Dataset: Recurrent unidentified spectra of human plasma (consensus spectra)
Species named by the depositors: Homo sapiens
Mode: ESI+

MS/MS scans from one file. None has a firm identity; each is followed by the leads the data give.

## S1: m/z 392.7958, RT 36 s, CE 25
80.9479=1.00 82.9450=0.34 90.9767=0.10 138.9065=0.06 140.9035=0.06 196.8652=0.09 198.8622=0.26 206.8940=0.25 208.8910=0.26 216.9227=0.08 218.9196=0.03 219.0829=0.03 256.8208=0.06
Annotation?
Likely inorganic or metal-containing ion.

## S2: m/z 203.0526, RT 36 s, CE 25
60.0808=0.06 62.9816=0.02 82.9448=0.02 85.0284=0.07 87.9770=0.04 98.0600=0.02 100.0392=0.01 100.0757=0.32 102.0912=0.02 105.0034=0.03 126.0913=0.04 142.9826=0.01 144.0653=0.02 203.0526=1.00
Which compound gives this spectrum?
Best ion formula, uncertain: C6H12NaO6+. A better scan would help confirm this.

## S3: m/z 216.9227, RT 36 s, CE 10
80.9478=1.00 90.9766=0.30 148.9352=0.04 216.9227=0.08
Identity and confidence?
Likely inorganic or metal-containing ion.

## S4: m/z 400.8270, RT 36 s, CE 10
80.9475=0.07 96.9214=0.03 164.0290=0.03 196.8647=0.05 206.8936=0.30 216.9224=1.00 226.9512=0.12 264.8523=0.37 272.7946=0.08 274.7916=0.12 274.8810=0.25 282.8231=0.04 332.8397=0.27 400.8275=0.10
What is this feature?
Likely inorganic or metal-containing ion.

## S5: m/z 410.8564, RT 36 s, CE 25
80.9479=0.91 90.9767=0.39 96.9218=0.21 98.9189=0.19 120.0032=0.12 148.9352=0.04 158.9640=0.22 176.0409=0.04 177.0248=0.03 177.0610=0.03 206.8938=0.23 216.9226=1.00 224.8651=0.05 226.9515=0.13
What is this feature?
Likely inorganic or metal-containing ion.

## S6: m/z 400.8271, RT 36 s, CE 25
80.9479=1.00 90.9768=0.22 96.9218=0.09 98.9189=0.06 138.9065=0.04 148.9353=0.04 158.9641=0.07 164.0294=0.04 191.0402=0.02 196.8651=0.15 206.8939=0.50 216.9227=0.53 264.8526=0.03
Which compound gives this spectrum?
Likely inorganic or metal-containing ion.

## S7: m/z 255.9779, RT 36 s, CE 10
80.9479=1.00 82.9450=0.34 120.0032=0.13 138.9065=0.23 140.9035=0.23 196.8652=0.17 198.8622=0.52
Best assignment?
Likely inorganic or metal-containing ion.

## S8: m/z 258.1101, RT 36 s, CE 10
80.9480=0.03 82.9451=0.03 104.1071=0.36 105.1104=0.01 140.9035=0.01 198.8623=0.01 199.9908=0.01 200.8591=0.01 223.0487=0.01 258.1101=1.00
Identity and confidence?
Best ion formula, uncertain: C8H21NO6P+.
Annotated peaks: 104.1071 C5H14NO+; 258.1101 C8H21NO6P+ (precursor)

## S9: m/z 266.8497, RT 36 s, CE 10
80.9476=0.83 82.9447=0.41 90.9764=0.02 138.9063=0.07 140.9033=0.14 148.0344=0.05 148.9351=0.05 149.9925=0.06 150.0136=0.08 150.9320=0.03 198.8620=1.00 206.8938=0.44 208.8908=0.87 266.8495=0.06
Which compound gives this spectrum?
Likely inorganic or metal-containing ion.

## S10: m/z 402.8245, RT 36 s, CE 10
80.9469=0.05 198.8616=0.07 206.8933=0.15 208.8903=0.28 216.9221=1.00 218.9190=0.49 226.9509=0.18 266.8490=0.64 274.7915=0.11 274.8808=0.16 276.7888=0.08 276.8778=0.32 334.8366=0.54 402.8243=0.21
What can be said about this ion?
Likely inorganic or metal-containing ion.

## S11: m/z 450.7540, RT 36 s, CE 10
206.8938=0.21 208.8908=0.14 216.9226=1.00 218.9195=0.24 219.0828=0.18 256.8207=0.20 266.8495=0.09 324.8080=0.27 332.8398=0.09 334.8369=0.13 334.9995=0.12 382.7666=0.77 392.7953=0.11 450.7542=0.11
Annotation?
Likely inorganic or metal-containing ion.

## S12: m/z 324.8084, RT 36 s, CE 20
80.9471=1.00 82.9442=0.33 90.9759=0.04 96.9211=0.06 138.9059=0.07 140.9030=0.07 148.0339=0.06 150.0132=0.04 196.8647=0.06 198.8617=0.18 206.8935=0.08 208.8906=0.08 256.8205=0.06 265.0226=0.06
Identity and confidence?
Likely inorganic or metal-containing ion.

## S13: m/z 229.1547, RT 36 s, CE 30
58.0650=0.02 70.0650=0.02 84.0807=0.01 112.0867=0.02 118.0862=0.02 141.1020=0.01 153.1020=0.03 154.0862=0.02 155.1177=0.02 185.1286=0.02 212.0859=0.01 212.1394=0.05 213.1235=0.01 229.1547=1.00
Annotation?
Best ion formula, uncertain: C11H21N2O3+. The call may need more than this one scan.
Annotated peaks: 58.0650 C3H8N+; 70.0650 C4H8N+; 84.0807 C5H10N+; 118.0862 C5H12NO2+; 141.1020 C7H13N2O+ (C4H8O2 lost); 153.1020 C8H13N2O+ (C3H8O2 lost); 154.0862 C8H12NO2+ (C3H9NO lost); 155.1177 C8H15N2O+ (C3H6O2 lost); 185.1286 C9H17N2O2+ (C2H4O lost); 213.1235 C10H17N2O3+ (CH4 lost); 229.1547 C11H21N2O3+ (precursor)

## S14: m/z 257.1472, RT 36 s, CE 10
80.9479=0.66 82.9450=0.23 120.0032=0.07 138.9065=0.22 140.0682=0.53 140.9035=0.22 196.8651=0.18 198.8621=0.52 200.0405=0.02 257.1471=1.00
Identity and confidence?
Best ion formula, uncertain: C10H22N2NaO4+. Much of the strong signal is not assigned to this ion.

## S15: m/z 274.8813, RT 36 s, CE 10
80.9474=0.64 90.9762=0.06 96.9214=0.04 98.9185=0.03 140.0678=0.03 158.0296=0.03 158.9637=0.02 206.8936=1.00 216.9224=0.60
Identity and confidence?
Likely inorganic or metal-containing ion.

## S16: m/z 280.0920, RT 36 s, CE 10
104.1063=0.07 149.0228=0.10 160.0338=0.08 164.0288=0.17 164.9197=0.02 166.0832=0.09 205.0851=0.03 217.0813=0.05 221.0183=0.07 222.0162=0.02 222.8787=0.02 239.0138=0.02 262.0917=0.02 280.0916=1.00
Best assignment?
Best ion formula, uncertain: C8H20NNaO6P+. A better scan would help confirm this.

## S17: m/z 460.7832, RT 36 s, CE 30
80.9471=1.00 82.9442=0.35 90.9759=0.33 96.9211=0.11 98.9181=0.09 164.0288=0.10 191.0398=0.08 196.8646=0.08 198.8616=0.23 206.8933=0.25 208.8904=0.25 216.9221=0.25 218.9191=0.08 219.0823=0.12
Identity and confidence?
Likely inorganic or metal-containing ion.

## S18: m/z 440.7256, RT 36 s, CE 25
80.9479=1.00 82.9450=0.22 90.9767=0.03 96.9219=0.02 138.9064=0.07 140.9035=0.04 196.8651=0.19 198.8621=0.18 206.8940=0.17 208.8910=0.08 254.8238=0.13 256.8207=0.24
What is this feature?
Likely inorganic or metal-containing ion.

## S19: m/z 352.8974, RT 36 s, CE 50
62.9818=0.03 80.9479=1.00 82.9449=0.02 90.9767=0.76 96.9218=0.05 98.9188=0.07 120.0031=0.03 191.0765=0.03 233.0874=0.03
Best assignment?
Likely inorganic or metal-containing ion.

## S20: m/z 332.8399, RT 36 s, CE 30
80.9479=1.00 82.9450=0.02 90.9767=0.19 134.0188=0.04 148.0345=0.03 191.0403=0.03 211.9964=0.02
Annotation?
Likely inorganic or metal-containing ion.

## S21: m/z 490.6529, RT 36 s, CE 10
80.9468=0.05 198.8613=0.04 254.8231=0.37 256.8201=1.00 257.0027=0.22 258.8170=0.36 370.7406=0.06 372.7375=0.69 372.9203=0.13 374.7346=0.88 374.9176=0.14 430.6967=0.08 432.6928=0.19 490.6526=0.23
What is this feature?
Likely inorganic or metal-containing ion.

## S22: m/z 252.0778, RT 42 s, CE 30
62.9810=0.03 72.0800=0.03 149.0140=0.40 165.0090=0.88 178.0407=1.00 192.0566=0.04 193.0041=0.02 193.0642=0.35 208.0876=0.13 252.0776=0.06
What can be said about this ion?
Tentatively Ergothioneine, C[N+](C)(C)C(Cc1cnc([S-])[nH]1)C(=O)O (C9H15N3O2S, [M+Na]+). Class: Carboxylic acids and derivatives.
Annotated peaks: 149.0140 C5H6N2NaS+; 165.0090 C5H6N2NaOS+ (C4H9NO lost); 178.0407 C6H9N3NaS+ (C3H6O2 lost); 192.0566 C7H11N3NaS+ (C2H4O2 lost); 208.0876 C8H15N3NaS+ (CO2 lost); 252.0776 C9H15N3NaO2S+ (precursor)
Chance of each structure for C9H15N3O2S [M+Na]+: 0.51 Ergothioneine, C[N+](C)(C)C(Cc1cnc([S-])[nH]1)C(=O)O; 0.49 other

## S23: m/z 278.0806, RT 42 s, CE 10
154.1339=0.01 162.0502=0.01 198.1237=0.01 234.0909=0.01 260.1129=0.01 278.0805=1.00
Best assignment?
C9H16N3O5S+; most likely C9H16N3O5S as [M]+. No structure assigned. Class: Carboxylic acids and derivatives. A better scan would help confirm this.
Annotated peaks: 154.1339 C8H16N3+; 162.0502 C4H8N3O4+; 198.1237 C9H16N3O2+ (SO3 lost); 234.0909 C8H16N3O3S+ (CO2 lost); 278.0805 C9H16N3O5S+ (precursor)
Chance of each structure: 0.12 C[N+](C)(C)C(Cc1cnc(S(=O)(=O)O)[nH]1)C(=O)[O-] as [M]+; 0.07 C[N+](C)(C)C(Cc1cn(S(=O)(=O)O)cn1)C(=O)O as [M]+ (in silico); 0.81 other

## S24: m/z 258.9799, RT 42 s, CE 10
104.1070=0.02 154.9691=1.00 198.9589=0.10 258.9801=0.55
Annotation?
Likely inorganic or metal-containing ion.

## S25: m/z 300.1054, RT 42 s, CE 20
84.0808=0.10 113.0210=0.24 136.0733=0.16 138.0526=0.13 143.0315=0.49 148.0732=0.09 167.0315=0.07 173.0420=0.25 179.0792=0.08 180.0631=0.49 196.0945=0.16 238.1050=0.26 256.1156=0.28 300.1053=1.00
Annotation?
Best ion formula, uncertain: C11H19NNaO7+.
Annotated peaks: 84.0808 C5H10N+; 113.0210 C3H6NaO3+; 136.0733 C6H11NNaO+; 138.0526 C5H9NNaO2+; 143.0315 C4H8NaO4+; 148.0732 C7H11NNaO+; 167.0315 C6H8NaO4+; 173.0420 C5H10NaO5+; 180.0631 C7H11NNaO3+; 196.0945 C8H15NNaO3+; 238.1050 C10H17NNaO4+ (CH2O3 lost); 256.1156 C10H19NNaO5+ (CO2 lost); 300.1053 C11H19NNaO7+ (precursor)

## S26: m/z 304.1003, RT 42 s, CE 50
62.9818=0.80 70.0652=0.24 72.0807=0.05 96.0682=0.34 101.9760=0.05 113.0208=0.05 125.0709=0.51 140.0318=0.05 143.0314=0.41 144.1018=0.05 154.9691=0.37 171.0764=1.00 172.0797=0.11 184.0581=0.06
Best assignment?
The ion is C10H19NNaO8+. A better scan would help confirm this. Much of the strong signal is not assigned to this ion.

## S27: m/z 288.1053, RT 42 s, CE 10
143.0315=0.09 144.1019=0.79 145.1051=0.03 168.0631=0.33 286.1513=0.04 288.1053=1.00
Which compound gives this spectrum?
C10H19NNaO7+; most likely C10H19NO7 as [M+Na]+. No structure assigned. Class: Organooxygen compounds. A better scan would help confirm this.
Annotated peaks: 143.0315 C4H8NaO4+; 144.1019 C7H14NO2+; 168.0631 C6H11NNaO3+; 288.1053 C10H19NNaO7+ (precursor)
Chance of each structure for C10H19NO7 [M+Na]+: 0.11 CCC(NC(C=O)C(O)C(O)C(O)CO)C(=O)O; 0.89 other

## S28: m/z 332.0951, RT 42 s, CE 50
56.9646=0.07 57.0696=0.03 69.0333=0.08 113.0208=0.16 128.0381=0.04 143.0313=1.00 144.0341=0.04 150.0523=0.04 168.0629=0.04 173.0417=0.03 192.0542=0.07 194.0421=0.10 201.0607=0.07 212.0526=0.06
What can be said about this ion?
[M+Na]+ of C11H19NO9; a weak lead is Aceneuramic acid, CC(=O)NC(C(O)CC(=O)C(=O)O)C(O)C(O)C(O)CO or something close to it.
Annotated peaks: 69.0333 C4H5O+; 113.0208 C3H6NaO3+; 143.0313 C4H8NaO4+; 194.0421 C7H9NNaO4+; 201.0607 C5H13O8+; 212.0526 C7H11NNaO5+
Chance of each structure for C11H19NO9 [M+Na]+: 0.32 Aceneuramic acid, CC(=O)NC(C(O)CC(=O)C(=O)O)C(O)C(O)C(O)CO; 0.68 other

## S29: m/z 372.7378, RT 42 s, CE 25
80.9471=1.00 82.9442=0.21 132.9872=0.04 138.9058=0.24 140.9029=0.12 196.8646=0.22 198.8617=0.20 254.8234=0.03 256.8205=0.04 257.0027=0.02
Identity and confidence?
Likely inorganic or metal-containing ion.
